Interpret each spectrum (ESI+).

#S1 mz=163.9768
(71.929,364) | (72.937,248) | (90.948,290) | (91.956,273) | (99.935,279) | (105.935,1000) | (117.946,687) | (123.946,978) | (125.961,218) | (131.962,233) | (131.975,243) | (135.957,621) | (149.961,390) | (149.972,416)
Likely inorganic or metal-containing ion. Estimated probability 0.80. Retention time: 5.7 min.

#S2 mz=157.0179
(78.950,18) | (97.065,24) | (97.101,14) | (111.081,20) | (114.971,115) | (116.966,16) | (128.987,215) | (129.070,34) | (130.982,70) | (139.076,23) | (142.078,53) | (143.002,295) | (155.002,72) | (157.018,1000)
Precursor loses C2H4 to 128.987, C3H6 to 114.971. Formula: undetermined. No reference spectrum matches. Retention time: 5.8 min.

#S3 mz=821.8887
(92.071,128) C3H10NO2+ | (321.108,206) | (357.957,130) | (374.984,1000) | (431.010,196) | (435.005,182) | (449.021,366) | (451.828,183) | (469.838,150) | (500.881,335) | (528.876,326) | (542.891,238) | (560.903,179) | (626.780,115)
Tentative composition C30H19Br2ClF3N3NaO6S+. A better scan would help confirm this. Estimated probability 0.89. Retention time: 5.8 min.

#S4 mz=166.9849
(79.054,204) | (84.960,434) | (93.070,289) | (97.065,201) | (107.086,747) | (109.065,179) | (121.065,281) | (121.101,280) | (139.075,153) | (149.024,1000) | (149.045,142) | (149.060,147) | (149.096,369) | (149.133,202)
Formula: undetermined. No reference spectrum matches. Retention time: 5.8 min.

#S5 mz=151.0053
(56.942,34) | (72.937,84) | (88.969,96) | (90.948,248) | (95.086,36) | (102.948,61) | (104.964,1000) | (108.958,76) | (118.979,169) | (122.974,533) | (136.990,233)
Likely inorganic or metal-containing ion. Estimated probability 0.80. Retention time: 5.7 min.

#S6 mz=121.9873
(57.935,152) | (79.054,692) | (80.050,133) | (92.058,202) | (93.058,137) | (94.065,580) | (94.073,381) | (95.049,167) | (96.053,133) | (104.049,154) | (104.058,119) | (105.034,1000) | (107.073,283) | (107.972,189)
Formula: undetermined. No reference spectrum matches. Retention time: 5.7 min.

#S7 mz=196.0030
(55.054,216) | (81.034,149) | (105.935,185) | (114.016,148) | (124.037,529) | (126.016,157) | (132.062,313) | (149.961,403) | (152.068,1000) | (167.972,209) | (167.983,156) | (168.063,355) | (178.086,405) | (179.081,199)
Probably not a sample metabolite as such: iron adduct ion, FeC4H12O5+. A better scan would help confirm this. Estimated probability 0.95. Retention time: 5.8 min.

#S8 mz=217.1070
(55.055,47) C4H7+ loss of C6H10O5 | (83.049,62) C5H7O+ loss of C5H10O4 | (83.086,52) C6H11+ loss of C4H6O5 | (85.065,51) C5H9O+ loss of C5H8O4 | (101.060,52) C5H9O2+ loss of C5H8O3 | (111.044,267) C6H7O2+ loss of C4H10O3 | (129.055,80) C6H9O3+ loss of C4H8O2 | (155.070,1000) C8H11O3+ loss of C2H6O2 | (170.914,46) | (173.081,262) C8H13O4+ loss of C2H4O | (188.925,120) | (199.097,52) C10H15O4+ loss of H2O | (202.940,64) | (217.107,626) C10H17O5+ precursor
Likely formula C10H16O5 ([M+H]+, ion C10H17O5+). Estimated probability 0.80. Retention time: 5.7 min.
Chance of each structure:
  Lactone G (AA-DEG), O=C1CCCCC(=O)OCCOCCO1 as [M+H]+, p=0.21
  bis(2-hydroxyethyl) hexanedioate, O=C(CCCCC(=O)OCCO)OCCO as [M+H-H2O]+, p=0.06
  something else, p=0.73

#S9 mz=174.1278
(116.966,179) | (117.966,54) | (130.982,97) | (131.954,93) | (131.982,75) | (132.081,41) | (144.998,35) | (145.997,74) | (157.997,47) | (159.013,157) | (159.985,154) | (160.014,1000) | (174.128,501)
Tentative composition C12H16N+. This ion alone may not settle the call. Much of the strong signal is not assigned to this ion. Retention time: 5.8 min.

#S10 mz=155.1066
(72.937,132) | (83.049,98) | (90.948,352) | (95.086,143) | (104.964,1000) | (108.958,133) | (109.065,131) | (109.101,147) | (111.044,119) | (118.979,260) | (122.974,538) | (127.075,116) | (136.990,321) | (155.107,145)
Likely formula C9H14O2 ([M+H]+, ion C9H15O2+). Retention time: 5.8 min.

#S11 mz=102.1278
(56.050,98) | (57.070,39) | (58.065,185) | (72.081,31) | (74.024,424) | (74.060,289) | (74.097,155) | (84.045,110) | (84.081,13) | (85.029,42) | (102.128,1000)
Likely formula C6H15N ([M+H]+, ion C6H16N+). Retention time: 5.8 min.

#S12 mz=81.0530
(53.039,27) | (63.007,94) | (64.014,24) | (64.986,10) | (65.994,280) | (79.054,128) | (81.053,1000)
Tentative composition C5H6N+. What was isolated is the M+1 isotope of that ion. Retention time: 5.8 min.

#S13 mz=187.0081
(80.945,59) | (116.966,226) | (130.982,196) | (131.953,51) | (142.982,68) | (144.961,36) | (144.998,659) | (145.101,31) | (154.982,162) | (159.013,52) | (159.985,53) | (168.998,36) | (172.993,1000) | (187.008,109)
Precursor loses CH4O to 154.982, C2H2O to 144.998. Formula: undetermined. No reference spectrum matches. Retention time: 5.8 min.

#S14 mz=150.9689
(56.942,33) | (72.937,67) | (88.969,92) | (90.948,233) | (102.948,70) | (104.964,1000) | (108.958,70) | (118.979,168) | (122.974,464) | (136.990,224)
Likely inorganic or metal-containing ion. Estimated probability 0.80. Retention time: 5.8 min.

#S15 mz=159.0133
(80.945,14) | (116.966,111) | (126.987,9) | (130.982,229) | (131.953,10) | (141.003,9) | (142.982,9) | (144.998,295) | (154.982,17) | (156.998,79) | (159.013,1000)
Likely inorganic or metal-containing ion. A better scan would help confirm this. Estimated probability 0.78. Retention time: 5.9 min.

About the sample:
Mass spectrometer: Q Exactive HF
Sample: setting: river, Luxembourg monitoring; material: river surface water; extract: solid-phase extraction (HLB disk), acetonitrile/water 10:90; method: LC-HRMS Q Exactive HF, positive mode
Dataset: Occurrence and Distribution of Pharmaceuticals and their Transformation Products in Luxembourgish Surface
